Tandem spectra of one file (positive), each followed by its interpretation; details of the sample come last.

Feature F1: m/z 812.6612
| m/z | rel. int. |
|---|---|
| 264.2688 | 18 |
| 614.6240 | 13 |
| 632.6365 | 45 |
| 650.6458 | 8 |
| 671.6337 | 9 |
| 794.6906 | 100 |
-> The ion is C47H91NO7P+. Elutes at 8.5 min.

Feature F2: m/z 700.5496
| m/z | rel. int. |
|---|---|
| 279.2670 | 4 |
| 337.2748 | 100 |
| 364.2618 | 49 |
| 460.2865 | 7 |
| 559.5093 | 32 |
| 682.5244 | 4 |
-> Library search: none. Candidate ion formulas, none certain: C43H74NO6+, score 0.15. Elutes at 6.8 min.

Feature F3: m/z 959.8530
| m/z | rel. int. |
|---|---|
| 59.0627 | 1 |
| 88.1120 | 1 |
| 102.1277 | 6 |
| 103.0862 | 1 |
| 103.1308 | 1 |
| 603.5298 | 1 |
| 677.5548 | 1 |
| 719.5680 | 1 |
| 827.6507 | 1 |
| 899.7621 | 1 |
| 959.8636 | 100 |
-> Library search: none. No confident formula. Small ions: 103.0862 C4H11N2O+, 102.1277 C6H16N+, 88.1120 C5H14N+. Elutes at 10.5 min.

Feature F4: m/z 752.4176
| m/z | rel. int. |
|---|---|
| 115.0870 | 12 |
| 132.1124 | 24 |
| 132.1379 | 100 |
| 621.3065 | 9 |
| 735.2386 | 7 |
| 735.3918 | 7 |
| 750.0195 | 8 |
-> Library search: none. No confident formula. Small ions: 132.1379 C7H18NO+, 132.1124 C5H14N3O+, 115.0870 C5H11N2O+. Elutes at 4.8 min.

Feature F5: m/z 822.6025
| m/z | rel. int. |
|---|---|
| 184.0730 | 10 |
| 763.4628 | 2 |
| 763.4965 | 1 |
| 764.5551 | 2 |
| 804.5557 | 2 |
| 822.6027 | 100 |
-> Ion formula probably C47H85NO8P+. Estimated probability 0.85. Elutes at 6.0 min.
Peak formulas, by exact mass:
m/z 184.0730 C5H15NO4P+
m/z 764.5551 C44H79NO7P+ (C3H6O lost)
m/z 822.6027 precursor

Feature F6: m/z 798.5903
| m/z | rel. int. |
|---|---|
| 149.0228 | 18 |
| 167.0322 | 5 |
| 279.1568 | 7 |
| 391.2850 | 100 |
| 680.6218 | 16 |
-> Ion formula probably C48H80NO8+. Another ion of the same compound would help confirm this. Estimated probability 0.77. Elutes at 9.3 min.
Peak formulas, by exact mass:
m/z 149.0228 C8H5O3+
m/z 391.2850 C24H39O4+

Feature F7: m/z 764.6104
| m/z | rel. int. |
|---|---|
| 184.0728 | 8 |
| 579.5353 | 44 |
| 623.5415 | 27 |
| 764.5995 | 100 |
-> Tentatively the lipid PC 34:0 (C42H84NO8P, [M+H]+). What was isolated is the M+2 isotope of that ion. Estimated probability 0.55. Elutes at 7.0 min.

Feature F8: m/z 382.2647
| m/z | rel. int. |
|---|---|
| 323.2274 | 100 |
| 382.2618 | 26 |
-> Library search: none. No confident formula. Elutes at 3.3 min.

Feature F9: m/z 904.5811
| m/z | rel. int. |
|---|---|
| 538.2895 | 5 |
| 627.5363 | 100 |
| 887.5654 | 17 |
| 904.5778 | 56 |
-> Tentatively the lipid PI 38:5 (C47H81O13P, [M+NH4]+). What was isolated is the M+2 isotope of that ion. Estimated probability 0.55. Elutes at 5.8 min.

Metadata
Organism or sample type: Mus musculus
Sample: treatment: control diet; time: 24 weeks of age; material: plasma; strain: C57BL/6
Title: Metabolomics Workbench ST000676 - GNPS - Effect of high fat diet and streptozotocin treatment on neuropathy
